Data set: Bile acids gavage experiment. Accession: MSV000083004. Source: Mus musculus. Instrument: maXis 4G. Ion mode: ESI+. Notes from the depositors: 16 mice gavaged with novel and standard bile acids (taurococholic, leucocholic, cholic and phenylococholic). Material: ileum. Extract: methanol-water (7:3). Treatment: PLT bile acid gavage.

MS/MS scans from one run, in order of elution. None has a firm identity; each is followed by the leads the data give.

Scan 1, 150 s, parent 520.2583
84.0501 132
86.1003 111
87.0600 86
102.0593 569
113.0743 216
120.0685 196 = C7H8N2+•
130.0528 108 = C8H6N2+•
131.0812 159
141.0683 999
142.0694 96
147.1154 102
159.0797 325 = C9H9N3+•
185.0559 97 = C7H9N2O4+
197.1290 283 = C10H17N2O2+
199.1086 101 = C9H15N2O3+
213.0878 92 = C9H13N2O4+
215.1388 599
216.0992 88 = C8H14N3O4+
231.1007 142 = C12H13N3O2+•
233.1482 160
242.0814 106 = C14H12NO3+
242.1128 189
243.1303 212 = C6H19N4O6+
270.1089 706 = C11H16N3O5+
271.1136 127
288.1189 119 = C11H18N3O6+
326.1718 90 = C15H24N3O5+
351.1679 104 = C15H27O9+
Assignment: C21H38N5O10+; most likely C21H37N5O10 as [M+H]+. No structure assigned. Confidence 0.80.

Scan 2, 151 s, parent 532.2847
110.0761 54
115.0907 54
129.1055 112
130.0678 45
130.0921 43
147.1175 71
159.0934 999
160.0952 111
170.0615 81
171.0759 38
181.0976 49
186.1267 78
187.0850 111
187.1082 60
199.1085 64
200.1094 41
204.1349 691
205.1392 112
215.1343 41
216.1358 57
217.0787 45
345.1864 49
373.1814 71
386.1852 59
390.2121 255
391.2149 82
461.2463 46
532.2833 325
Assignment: Ion formula C25H38N7O6+; adduct and structure open.

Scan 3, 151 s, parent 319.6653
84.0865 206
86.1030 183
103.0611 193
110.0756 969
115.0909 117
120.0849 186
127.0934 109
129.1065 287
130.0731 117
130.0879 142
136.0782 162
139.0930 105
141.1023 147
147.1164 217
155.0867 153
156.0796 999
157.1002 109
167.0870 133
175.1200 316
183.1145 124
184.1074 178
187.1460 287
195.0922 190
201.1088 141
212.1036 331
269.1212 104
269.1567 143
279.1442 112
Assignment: Unknown.

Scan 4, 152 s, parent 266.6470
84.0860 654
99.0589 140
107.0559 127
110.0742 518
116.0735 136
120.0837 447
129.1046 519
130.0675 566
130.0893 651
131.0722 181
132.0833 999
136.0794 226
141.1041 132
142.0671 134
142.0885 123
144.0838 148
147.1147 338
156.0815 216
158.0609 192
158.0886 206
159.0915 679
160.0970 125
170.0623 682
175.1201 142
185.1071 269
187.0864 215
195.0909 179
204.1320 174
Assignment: No confident match or formula.

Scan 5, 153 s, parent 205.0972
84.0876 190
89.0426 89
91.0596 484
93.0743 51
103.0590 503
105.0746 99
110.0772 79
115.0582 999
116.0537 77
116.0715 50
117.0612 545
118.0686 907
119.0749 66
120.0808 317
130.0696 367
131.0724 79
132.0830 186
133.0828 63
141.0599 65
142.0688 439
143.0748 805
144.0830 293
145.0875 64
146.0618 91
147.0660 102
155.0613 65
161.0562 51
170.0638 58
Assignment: Best ion formula, uncertain: C11H13N2O2+. A better scan would help confirm this. Some main peaks are unassigned, so the spectrum may be mixed.

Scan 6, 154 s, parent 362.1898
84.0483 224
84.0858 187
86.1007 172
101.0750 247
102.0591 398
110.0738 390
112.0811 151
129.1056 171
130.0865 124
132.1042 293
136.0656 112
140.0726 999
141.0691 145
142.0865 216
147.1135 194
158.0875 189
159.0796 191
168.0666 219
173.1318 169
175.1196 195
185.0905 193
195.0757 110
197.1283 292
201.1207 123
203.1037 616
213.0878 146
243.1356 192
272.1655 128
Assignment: Ion formula C15H28N3O7+; adduct and structure open. A better scan would help confirm this.

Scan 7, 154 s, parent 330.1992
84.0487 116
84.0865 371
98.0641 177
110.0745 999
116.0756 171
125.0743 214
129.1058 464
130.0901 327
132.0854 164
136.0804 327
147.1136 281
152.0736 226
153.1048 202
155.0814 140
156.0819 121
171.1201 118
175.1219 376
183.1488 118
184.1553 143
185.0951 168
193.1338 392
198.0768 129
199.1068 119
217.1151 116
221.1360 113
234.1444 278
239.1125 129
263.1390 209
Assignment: Low-mass fragments fit 156.0819 C11H10N+, 147.1136 C6H15N2O2+.

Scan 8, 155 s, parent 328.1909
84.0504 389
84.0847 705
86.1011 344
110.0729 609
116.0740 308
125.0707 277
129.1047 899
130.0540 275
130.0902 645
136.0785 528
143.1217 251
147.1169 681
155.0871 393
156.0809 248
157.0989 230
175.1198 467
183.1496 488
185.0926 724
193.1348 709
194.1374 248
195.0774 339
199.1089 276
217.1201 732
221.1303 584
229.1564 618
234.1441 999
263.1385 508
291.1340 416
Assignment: Best ion formula, uncertain: C17H30NO3S+. This spectrum alone may not be enough to confirm it. Some main peaks are unassigned, so the spectrum may be mixed.

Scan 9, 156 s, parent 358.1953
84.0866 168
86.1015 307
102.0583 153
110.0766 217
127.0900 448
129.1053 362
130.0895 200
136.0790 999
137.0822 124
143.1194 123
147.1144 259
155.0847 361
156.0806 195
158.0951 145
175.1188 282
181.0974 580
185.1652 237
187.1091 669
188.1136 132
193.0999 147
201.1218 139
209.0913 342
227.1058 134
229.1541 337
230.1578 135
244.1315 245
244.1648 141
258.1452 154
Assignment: Best ion formula, uncertain: C16H28N3O6+. A better scan would help confirm this.

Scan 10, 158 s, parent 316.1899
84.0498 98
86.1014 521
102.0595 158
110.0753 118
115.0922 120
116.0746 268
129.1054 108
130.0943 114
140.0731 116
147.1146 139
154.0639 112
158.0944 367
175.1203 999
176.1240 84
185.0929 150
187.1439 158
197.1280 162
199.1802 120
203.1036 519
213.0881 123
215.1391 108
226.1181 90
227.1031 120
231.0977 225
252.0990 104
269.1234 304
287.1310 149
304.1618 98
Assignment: Unassigned.

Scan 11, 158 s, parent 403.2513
84.0498 156
86.1016 504
102.0582 236
110.0738 219
115.0899 220
116.0724 212
129.0667 113 = C5H9N2O2+
129.1062 212
130.0885 149
132.1036 118
141.0689 234
143.0853 150 = C11H11+
145.0995 143
155.0854 168 = C12H11+
159.0742 178
159.1153 129
173.0938 460 = C7H13N2O3+
175.1229 173 = C11H15N2+
183.1156 150
185.0921 159 = C8H13N2O3+
185.1655 999 = C10H21N2O+
187.0705 120
189.0859 116
191.1031 498 = C7H15N2O4+
197.1297 409 = C10H17N2O2+
201.0874 378 = C8H13N2O4+
215.1370 169
243.1349 146 = C11H19N2O4+
Assignment: C18H35N4O6+; most likely C18H34N4O6 as [M+H]+. No structure assigned. Likely class: Polypeptides. A better scan would help confirm this. Confidence 0.83.

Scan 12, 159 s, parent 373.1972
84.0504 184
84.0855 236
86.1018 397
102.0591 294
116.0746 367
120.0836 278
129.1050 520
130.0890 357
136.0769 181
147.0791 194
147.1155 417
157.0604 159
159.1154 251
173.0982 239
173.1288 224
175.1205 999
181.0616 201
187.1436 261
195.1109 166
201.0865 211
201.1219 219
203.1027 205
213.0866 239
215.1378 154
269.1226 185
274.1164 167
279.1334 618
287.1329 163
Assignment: Best ion formula, uncertain: C22H29O5+. A better scan would help confirm this. Some main peaks are unassigned, so the spectrum may be mixed.

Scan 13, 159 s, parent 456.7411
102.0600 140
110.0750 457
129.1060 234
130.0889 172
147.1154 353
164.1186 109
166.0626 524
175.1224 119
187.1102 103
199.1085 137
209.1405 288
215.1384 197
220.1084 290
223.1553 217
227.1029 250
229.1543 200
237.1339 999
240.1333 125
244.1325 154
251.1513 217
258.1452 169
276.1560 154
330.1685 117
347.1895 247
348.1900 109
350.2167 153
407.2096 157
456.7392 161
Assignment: Low-mass fragments fit 164.1186 C9H14N3+.

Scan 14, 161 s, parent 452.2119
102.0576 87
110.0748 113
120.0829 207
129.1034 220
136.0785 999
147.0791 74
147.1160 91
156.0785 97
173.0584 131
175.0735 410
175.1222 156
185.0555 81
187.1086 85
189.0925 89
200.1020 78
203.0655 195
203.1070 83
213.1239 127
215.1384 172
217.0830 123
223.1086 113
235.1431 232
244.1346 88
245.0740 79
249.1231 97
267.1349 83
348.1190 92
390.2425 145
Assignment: Low-mass fragments fit 129.1034 C6H13N2O+.

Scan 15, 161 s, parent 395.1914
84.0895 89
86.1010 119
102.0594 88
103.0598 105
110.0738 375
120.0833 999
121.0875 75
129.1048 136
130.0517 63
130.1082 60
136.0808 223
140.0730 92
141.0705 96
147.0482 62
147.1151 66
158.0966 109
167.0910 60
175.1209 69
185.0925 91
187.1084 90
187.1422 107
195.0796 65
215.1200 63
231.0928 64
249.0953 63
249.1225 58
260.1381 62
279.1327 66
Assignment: Low-mass fragments fit 158.0966 C11H12N+, 141.0705 C11H9+.

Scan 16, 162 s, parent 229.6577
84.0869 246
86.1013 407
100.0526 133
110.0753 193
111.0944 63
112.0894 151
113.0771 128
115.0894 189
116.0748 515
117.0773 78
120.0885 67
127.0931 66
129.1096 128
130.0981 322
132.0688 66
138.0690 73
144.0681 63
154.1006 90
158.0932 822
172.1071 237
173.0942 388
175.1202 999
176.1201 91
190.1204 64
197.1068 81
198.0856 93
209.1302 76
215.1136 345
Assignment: No annotation.

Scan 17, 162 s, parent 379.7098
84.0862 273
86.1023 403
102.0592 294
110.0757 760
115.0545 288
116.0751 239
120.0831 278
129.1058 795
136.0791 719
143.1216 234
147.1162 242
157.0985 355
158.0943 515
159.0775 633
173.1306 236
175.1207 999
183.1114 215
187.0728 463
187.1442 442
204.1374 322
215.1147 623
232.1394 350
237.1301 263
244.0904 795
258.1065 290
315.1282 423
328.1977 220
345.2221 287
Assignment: Low-mass fragments fit 115.0545 C9H7+.

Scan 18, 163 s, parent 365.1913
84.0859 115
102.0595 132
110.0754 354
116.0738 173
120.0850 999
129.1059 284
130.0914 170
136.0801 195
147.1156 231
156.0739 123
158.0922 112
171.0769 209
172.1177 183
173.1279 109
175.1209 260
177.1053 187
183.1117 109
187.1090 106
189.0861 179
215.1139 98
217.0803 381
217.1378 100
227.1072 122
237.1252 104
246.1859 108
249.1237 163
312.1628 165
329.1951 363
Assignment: Low-mass fragments fit 171.0769 C7H11N2O3+, 158.0922 C6H12N3O2+.

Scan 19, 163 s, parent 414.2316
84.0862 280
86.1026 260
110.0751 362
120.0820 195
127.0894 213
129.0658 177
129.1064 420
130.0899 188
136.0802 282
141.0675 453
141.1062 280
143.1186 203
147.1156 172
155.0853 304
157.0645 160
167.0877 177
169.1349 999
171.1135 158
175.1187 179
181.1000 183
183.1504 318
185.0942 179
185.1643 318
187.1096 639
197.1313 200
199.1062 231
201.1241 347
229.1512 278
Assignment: Low-mass fragments fit 169.1349 C9H17N2O+, 129.0658 C5H9N2O2+, 120.0820 C8H10N+.
